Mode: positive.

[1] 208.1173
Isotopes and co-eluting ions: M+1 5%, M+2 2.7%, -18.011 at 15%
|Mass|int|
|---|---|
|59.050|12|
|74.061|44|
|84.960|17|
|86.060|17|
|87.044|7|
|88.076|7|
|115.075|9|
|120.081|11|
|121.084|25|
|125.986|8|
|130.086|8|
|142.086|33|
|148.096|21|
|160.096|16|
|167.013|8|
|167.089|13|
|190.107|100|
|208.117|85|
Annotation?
Likely formula C8H17NO5 ([M+H]+, ion C8H18NO5+). Estimated probability 0.82. Retention 4.4 min. CE 35.
Peak formulas, by exact mass: m/z 208.117 C8H18NO5+ precursor | m/z 190.107 C8H16NO4+ loss of H2O | m/z 160.096 C7H14NO3+ loss of CH4O2 | m/z 148.096 C6H14NO3+ loss of C2H4O2 | m/z 142.086 C7H12NO2+ loss of CH6O3 | m/z 130.086 C6H12NO2+ loss of C2H6O3 | m/z 115.075 C6H11O2+ loss of C2H7NO3 | m/z 88.076 C4H10NO+ | m/z 87.044 C4H7O2+ | m/z 86.060 C4H8NO+ | m/z 74.061 C3H8NO+ | m/z 59.050 C3H7O+

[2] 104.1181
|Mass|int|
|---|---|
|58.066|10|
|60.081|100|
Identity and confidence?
Ion formula probably C4H14N3+. Another ion of the same compound would help confirm this. Estimated probability 0.85. The spectrum may be mixed. Retention 4.6 min. CE 35.
Peak formulas, by exact mass: m/z 60.081 C3H10N+ loss of CH4N2 | m/z 58.066 C3H8N+ loss of CH6N2

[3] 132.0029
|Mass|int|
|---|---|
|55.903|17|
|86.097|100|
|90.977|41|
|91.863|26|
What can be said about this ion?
Likely inorganic or metal-containing ion. Estimated probability 0.65. Retention 5.3 min. CE 35.

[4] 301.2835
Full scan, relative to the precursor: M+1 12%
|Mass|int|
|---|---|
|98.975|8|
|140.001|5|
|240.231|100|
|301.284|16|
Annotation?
[M+H]+ of C17H36N2O2; probably lauramidopropyl dimethylamine oxide, CCCCCCCCCCCC(=O)NCCC[N+](C)(C)[O-] or a near isomer. Estimated probability 0.75. Retention 4.5 min. CE 35.
Peak formulas, by exact mass: m/z 301.284 C17H37N2O2+ precursor | m/z 240.231 C15H30NO+ loss of C2H7NO
Chance of each structure for C17H36N2O2 [M+H]+: 0.75 lauramidopropyl dimethylamine oxide, CCCCCCCCCCCC(=O)NCCC[N+](C)(C)[O-] | 0.25 something else

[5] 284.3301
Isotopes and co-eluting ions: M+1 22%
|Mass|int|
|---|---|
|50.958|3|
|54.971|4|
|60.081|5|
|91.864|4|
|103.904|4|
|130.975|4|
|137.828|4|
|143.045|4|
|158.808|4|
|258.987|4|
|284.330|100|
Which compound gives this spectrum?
Ion formula probably C19H42N+. Retention 6.7 min. CE 35.

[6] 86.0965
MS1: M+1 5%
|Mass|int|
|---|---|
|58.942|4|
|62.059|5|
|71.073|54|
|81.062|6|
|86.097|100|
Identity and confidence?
Ion formula probably C5H12N+. Estimated probability 0.52. Retention 4.9 min. CE 35.
Chance of each structure for C5H12N [M]+: 0.30 n,n,n-trimethylethenaminium, C=C[N+](C)(C)C | 0.70 something else

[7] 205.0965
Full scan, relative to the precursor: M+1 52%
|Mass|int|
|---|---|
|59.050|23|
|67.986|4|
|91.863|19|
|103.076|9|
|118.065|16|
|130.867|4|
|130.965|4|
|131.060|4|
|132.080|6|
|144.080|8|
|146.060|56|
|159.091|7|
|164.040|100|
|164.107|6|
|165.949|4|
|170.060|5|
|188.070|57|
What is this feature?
Precursor loses NH3 to 188.070. Low-mass fragments fit 146.060 C9H8NO+, 144.080 C10H10N+, 132.080 C9H10N+, 118.065 C8H8N+, 103.076 C5H11O2+. Retention 4.5 min. CE 35.

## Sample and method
Acquired on: Thermo Q Exactive Orbitrap
Run type: pooled QC
Method: HILIC, positive ion mode
Sample metadata: sample source: Tectum; material: Eye tissue; chromatography: HILIC; Thermo Accucore Amide HILIC (150 x 2.1mm, 2.6um)
Data set: Metabolomic analysis of Axon Regeneration in Xenopus laevis Tectum
Accession: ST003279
